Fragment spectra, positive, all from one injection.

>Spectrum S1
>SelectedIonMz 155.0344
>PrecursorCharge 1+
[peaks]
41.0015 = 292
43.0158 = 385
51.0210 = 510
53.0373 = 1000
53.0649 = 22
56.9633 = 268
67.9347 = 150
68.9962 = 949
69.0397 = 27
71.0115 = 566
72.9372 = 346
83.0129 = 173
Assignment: Tentative composition C7H7O4+. Elutes at 2.7 min.
Possible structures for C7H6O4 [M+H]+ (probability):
  6-methyl-4-oxopyran-2-carboxylic acid, Cc1cc(=O)cc(C(=O)O)o1, p=0.10
  2,6-dioxabicyclo[5.2.0]non-1(7)-ene-8,9-dione, O=c1c2c(c1=O)OCCCO2, p=0.05
  something else, p=0.85
Peaks:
  41.0015: C2HO+
  53.0373: C4H5+
  68.9962: C3HO2+ (C4H6O2 lost)
  71.0115: C3H3O2+ (C4H4O2 lost)
  83.0129: C4H3O2+ (C3H4O2 lost)

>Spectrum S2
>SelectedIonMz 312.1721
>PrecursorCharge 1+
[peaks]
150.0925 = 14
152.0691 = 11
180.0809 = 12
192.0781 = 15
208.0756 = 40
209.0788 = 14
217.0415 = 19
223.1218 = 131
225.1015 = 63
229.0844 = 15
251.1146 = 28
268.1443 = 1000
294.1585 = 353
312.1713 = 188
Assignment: The ion is C18H22N3O2+. Elutes at 2.7 min.

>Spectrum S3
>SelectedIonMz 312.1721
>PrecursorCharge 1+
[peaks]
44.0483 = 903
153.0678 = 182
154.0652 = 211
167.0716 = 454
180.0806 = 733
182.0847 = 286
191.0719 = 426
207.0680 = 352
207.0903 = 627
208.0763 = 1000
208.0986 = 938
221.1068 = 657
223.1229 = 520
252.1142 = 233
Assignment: The ion is C18H22N3O2+. Likely class: Ergoline and derivatives. Elutes at 2.7 min.
Peaks:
  44.0483: C2H6N+
  153.0678: C12H9+
  167.0716: C12H9N+•
  180.0806: C13H10N+
  191.0719: C14H9N+•
  207.0903: C14H11N2+
  208.0986: C14H12N2+•
  221.1068: C15H13N2+ (C3H9NO2 lost)
  252.1142: C17H16O2+•

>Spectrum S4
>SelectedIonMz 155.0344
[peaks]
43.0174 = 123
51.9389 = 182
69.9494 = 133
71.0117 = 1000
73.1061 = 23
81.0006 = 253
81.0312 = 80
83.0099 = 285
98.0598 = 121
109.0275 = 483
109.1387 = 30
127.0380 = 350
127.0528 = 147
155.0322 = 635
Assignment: Ion C7H7O4+, likely [M+H]+ of C7H6O4; structure open. Elutes at 2.8 min.
Possible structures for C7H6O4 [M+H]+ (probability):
  2-(3-hydroxy-4-oxopyran-2-yl)acetaldehyde, O=CCc1occc(=O)c1O, p=0.06
  3,8-dioxatricyclo[5.1.0.02,4]oct-5-ene-5-carboxylic acid, O=C(O)C1=CC2OC2C2OC12, p=0.05
  Xylaric acid, O=C(O)Cc1coccc1=O, p=0.05
  something else, p=0.84
Peaks:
  43.0174: C2H3O+
  71.0117: C3H3O2+ (C4H4O2 lost)
  109.0275: C6H5O2+ (CH2O2 lost)
  127.0380: C6H7O3+ (CO lost)
  155.0322: precursor

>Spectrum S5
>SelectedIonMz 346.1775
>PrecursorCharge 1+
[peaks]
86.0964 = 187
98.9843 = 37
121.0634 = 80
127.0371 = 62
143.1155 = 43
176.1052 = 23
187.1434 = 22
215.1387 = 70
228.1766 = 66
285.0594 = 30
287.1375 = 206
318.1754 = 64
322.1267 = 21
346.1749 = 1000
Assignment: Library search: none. Ranked ion formulas (unconfirmed): C18H24N3O4+, score 0.33. Low-mass fragments fit 86.0964 C5H12N+. Possible markers: 86.0964 (leucine or isoleucine immonium). Elutes at 2.8 min.

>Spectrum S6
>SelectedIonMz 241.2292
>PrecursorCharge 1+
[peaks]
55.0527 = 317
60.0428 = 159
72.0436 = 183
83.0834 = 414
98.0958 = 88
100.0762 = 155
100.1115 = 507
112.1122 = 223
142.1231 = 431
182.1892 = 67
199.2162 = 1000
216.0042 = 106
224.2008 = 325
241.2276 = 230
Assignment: Ion C14H29N2O+, likely [M+H]+ of C14H28N2O; structure open. A better scan would help confirm this. Elutes at 2.8 min.
Peaks:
  72.0436: C3H6NO+
  98.0958: C6H12N+
  100.1115: C6H14N+
  112.1122: C7H14N+
  182.1892: C12H24N+ (C2H5NO lost)
  199.2162: C12H27N2+ (C2H2O lost)
  241.2276: precursor

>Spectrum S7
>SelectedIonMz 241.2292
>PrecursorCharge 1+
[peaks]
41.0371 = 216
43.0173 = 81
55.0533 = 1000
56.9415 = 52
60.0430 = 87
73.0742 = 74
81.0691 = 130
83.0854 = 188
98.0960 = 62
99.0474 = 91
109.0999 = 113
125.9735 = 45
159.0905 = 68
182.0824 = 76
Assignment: Tentative composition C14H29N2O+. Elutes at 2.8 min.
Peaks:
  43.0173: C2H3O+
  55.0533: C4H7+
  60.0430: C2H6NO+
  81.0691: C6H9+
  83.0854: C6H11+
  98.0960: C6H12N+
  109.0999: C8H13+

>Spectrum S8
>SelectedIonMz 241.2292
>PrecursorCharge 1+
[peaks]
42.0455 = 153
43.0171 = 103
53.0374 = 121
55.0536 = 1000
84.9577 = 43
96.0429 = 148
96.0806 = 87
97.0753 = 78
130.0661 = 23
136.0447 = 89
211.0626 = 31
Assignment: Ion C14H29N2O+, likely [M+H]+ of C14H28N2O; structure open. A better scan would help confirm this. Elutes at 2.8 min.
Peaks:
  43.0171: C2H3O+
  53.0374: C4H5+
  55.0536: C4H7+
  96.0429: C5H6NO+
  96.0806: C6H10N+
  97.0753: C5H9N2+

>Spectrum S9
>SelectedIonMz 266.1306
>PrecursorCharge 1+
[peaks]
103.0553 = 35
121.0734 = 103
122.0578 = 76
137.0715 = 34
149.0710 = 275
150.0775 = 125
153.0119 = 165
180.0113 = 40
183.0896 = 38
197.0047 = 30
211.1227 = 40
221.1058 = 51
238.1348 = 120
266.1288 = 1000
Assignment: The ion is C16H16N3O+. A better scan would help confirm this. Elutes at 2.8 min.

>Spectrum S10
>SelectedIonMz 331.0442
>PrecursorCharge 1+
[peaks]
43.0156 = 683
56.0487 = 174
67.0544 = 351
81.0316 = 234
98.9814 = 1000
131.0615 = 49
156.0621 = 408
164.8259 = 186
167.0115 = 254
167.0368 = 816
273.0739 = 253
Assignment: Tentative composition C14H12NaO8+. Another ion of the same compound would help confirm this. Some main peaks are unassigned, so the spectrum may be mixed. Elutes at 2.8 min.

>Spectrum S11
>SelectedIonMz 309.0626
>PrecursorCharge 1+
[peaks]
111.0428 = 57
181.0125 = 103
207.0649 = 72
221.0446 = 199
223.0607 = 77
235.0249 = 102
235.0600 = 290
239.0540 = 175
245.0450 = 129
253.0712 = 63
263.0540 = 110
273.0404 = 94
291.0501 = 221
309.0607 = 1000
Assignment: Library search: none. Ranked ion formulas (unconfirmed): C15H9N4O4+, score 0.31. Mass differences fit CH2O2 to 263.0540, C2H2O3 to 235.0600. Elutes at 2.8 min.

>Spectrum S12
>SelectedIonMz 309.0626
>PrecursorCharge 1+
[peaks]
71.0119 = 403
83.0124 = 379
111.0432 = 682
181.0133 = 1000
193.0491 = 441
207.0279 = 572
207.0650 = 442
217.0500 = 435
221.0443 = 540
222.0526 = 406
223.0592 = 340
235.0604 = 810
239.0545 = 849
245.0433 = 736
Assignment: Tentative composition C14H13O8+. Elutes at 2.8 min.
Peaks:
  71.0119: C3H3O2+
  83.0124: C4H3O2+
  111.0432: C6H7O2+
  193.0491: C10H9O4+
  207.0279: C10H7O5+
  223.0592: C11H11O5+ (C3H2O3 lost)
  239.0545: C11H11O6+ (C3H2O2 lost)
  245.0433: C13H9O5+ (CH2O2 + H2O lost)

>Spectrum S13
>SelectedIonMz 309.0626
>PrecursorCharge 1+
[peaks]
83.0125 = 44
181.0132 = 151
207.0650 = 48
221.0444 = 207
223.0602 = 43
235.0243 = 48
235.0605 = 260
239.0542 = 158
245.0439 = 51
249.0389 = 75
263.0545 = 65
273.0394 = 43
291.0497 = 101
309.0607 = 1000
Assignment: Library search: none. Ranked ion formulas (unconfirmed): C15H9N4O4+, score 0.11. Mass differences fit CH2O2 to 263.0545, C2H4O2 to 249.0389, CH2O2 + H2O to 245.0439. Low-mass fragments fit 83.0125 C4H3O2+. Elutes at 2.9 min.

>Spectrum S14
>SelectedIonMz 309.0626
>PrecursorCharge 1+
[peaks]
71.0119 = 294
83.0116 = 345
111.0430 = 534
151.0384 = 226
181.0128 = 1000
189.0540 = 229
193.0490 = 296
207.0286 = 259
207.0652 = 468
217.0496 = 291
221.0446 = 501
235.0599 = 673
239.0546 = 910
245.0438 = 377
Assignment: Tentative composition C14H13O8+. Elutes at 2.9 min.
Peaks:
  71.0119: C3H3O2+
  83.0116: C4H3O2+
  111.0430: C6H7O2+
  151.0384: C8H7O3+
  181.0128: C8H5O5+
  189.0540: C11H9O3+
  193.0490: C10H9O4+
  207.0286: C10H7O5+
  239.0546: C11H11O6+ (C3H2O2 lost)
  245.0438: C13H9O5+ (CH2O2 + H2O lost)

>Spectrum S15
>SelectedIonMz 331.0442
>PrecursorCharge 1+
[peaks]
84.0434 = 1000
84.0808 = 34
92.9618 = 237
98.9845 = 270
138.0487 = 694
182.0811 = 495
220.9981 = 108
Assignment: Tentative composition C14H12NaO8+. Another ion of the same compound would help confirm this. Some main peaks are unassigned, so the spectrum may be mixed. Elutes at 2.9 min.

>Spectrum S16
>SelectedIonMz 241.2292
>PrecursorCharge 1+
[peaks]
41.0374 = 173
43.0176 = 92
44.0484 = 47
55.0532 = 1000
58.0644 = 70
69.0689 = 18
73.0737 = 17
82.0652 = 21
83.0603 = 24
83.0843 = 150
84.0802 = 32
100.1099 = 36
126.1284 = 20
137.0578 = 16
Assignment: Tentative composition C14H29N2O+. Elutes at 2.9 min.
Peaks:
  41.0374: C3H5+
  43.0176: C2H3O+
  44.0484: C2H6N+
  55.0532: C4H7+
  58.0644: C3H8N+
  83.0843: C6H11+

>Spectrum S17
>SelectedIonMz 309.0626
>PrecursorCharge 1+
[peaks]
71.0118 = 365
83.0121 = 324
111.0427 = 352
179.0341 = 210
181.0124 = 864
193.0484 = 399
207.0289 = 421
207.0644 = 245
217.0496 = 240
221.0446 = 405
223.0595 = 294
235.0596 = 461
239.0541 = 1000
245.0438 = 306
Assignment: Tentative composition C14H13O8+. Elutes at 2.9 min.
Peaks:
  71.0118: C3H3O2+
  83.0121: C4H3O2+
  111.0427: C6H7O2+
  181.0124: C8H5O5+
  193.0484: C10H9O4+
  207.0644: C11H11O4+
  223.0595: C11H11O5+ (C3H2O3 lost)
  235.0596: C12H11O5+ (C2H2O3 lost)
  239.0541: C11H11O6+ (C3H2O2 lost)
  245.0438: C13H9O5+ (CH2O2 + H2O lost)

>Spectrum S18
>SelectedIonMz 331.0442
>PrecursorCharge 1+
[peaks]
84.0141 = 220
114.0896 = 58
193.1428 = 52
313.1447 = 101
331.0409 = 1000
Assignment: Tentative composition C14H12NaO8+. Another ion of the same compound would help confirm this. Elutes at 2.9 min.

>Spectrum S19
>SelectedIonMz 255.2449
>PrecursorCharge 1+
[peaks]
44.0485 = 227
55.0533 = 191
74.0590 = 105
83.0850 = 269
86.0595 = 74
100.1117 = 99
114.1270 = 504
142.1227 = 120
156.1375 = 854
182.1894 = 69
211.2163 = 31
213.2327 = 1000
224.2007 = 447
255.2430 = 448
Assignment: Ion C15H31N2O+, likely [M+H]+ of C15H30N2O; structure open. Elutes at 2.9 min.
Peaks:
  44.0485: C2H6N+
  55.0533: C4H7+
  74.0590: C3H8NO+
  83.0850: C6H11+
  86.0595: C4H8NO+
  100.1117: C6H14N+
  114.1270: C7H16N+
  156.1375: C9H18NO+ (C6H13N lost)
  182.1894: C12H24N+ (C3H7NO lost)
  255.2430: precursor

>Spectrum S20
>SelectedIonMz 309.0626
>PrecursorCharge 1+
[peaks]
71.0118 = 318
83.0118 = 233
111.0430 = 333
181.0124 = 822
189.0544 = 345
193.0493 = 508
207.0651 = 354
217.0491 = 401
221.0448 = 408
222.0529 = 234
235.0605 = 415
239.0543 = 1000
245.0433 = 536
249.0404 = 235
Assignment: Tentative composition C14H13O8+. Elutes at 2.9 min.
Peaks:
  71.0118: C3H3O2+
  83.0118: C4H3O2+
  111.0430: C6H7O2+
  181.0124: C8H5O5+
  189.0544: C11H9O3+
  193.0493: C10H9O4+
  217.0491: C12H9O4+ (C2H4O4 lost)
  239.0543: C11H11O6+ (C3H2O2 lost)
  245.0433: C13H9O5+ (CH2O2 + H2O lost)

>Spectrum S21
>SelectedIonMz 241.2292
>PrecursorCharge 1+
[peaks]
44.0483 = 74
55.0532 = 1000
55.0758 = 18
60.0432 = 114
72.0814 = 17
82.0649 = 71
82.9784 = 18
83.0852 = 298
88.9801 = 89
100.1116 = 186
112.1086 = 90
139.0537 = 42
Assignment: Tentative composition C14H29N2O+. Elutes at 2.9 min.
Peaks:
  44.0483: C2H6N+
  55.0532: C4H7+
  60.0432: C2H6NO+
  82.0649: C5H8N+
  83.0852: C6H11+
  100.1116: C6H14N+

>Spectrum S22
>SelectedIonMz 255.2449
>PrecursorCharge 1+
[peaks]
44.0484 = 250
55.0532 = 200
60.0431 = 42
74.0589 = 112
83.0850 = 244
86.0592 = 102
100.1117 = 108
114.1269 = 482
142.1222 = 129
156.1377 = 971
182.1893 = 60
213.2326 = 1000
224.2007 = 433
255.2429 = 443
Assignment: Ion C15H31N2O+, likely [M+H]+ of C15H30N2O; structure open. Elutes at 2.9 min.
Peaks:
  44.0484: C2H6N+
  55.0532: C4H7+
  60.0431: C2H6NO+
  74.0589: C3H8NO+
  83.0850: C6H11+
  86.0592: C4H8NO+
  100.1117: C6H14N+
  114.1269: C7H16N+
  142.1222: C8H16NO+
  156.1377: C9H18NO+ (C6H13N lost)
  182.1893: C12H24N+ (C3H7NO lost)
  255.2429: precursor

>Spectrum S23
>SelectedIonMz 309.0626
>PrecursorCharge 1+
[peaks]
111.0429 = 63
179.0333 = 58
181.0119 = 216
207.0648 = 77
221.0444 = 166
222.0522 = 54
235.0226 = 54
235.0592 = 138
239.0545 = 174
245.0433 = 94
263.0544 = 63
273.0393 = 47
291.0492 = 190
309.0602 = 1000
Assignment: Tentative composition C14H13O8+. Elutes at 2.9 min.
Peaks:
  111.0429: C6H7O2+
  179.0333: C9H7O4+
  181.0119: C8H5O5+
  207.0648: C11H11O4+
  235.0226: C11H7O6+ (C3H6O2 lost)
  235.0592: C12H11O5+ (C2H2O3 lost)
  239.0545: C11H11O6+ (C3H2O2 lost)
  245.0433: C13H9O5+ (CH2O2 + H2O lost)
  263.0544: C13H11O6+ (CH2O2 lost)
  291.0492: C14H11O7+ (H2O lost)
  309.0602: precursor

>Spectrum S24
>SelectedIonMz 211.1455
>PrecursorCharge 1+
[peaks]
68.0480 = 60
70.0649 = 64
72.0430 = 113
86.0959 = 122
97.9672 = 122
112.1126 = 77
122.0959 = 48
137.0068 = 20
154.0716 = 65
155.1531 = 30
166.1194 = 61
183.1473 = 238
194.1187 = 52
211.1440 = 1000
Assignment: Tentatively Cyclo(proline-leucine), CC(C)CC1NC(=O)C2CCCN2C1=O or a related isomer (C11H18N2O2, [M+H]+). Likely class: Carboxylic acids and derivatives. Elutes at 2.9 min.
Possible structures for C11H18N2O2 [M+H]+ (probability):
  Cyclo(proline-leucine), CC(C)CC1NC(=O)C2CCCN2C1=O, p=0.33
  something else, p=0.67
Peaks:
  68.0480: C4H6N+
  70.0649: C4H8N+
  72.0430: C3H6NO+
  86.0959: C5H12N+
  122.0959: C8H12N+ (C3H7NO2 lost)
  154.0716: C7H10N2O2+•
  155.1531: C9H19N2+ (C2O2 lost)
  183.1473: C10H19N2O+ (CO lost)
  211.1440: precursor

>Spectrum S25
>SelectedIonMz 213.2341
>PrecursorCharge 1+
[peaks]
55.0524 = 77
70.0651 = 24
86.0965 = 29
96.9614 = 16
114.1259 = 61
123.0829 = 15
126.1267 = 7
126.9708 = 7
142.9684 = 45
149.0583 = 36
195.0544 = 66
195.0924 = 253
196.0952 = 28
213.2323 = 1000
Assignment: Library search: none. Formula: undetermined. Low-mass fragments fit 86.0965 C5H12N+, 70.0651 C4H8N+. Elutes at 3.0 min.

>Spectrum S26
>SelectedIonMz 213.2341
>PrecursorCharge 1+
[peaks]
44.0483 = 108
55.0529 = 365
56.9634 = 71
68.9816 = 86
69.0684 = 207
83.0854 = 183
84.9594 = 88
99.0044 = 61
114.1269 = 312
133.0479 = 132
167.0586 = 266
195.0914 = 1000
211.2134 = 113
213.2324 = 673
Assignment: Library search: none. Formula: undetermined. Low-mass fragments fit 83.0854 C6H11+. Elutes at 3.0 min.

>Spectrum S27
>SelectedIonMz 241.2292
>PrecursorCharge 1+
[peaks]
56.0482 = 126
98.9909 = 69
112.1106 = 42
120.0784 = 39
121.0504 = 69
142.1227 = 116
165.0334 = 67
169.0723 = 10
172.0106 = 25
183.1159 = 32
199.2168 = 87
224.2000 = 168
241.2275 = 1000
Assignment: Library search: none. Formula: undetermined. Mass differences fit NH3 to 224.2000, C2H2O to 199.2168. Elutes at 3.0 min.

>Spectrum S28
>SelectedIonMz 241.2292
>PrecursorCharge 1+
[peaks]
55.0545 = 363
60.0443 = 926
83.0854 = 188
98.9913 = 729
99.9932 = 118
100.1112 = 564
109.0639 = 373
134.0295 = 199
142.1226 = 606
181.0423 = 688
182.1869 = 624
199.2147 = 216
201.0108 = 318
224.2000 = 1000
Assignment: Tentative composition C14H29N2O+. Elutes at 3.0 min.
Peaks:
  55.0545: C4H7+
  60.0443: C2H6NO+
  83.0854: C6H11+
  100.1112: C6H14N+
  109.0639: C7H9O+
  142.1226: C8H16NO+ (C6H13N lost)
  199.2147: C12H27N2+ (C2H2O lost)
  224.2000: C14H26NO+ (NH3 lost)

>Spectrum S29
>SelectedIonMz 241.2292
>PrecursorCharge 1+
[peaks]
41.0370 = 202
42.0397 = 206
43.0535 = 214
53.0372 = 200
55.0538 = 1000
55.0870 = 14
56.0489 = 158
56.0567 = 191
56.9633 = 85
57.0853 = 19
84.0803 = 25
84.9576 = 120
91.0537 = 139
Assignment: Ion C14H29N2O+, likely [M+H]+ of C14H28N2O; structure open. A better scan would help confirm this. Elutes at 3.0 min.
Peaks:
  43.0535: C3H7+
  53.0372: C4H5+
  55.0538: C4H7+
  56.0489: C3H6N+
  91.0537: C7H7+

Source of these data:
Source: Aspergillus parvulus
Mass spectrometer: 6545 Q-TOF LC/MS
This injection: setting: agar plate screening; strain: IBT 22039; medium: potato dextrose agar
Title: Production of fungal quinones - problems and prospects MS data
Tags: Penicillium, quinones, toluquinone, terreic acid, anthraquinones
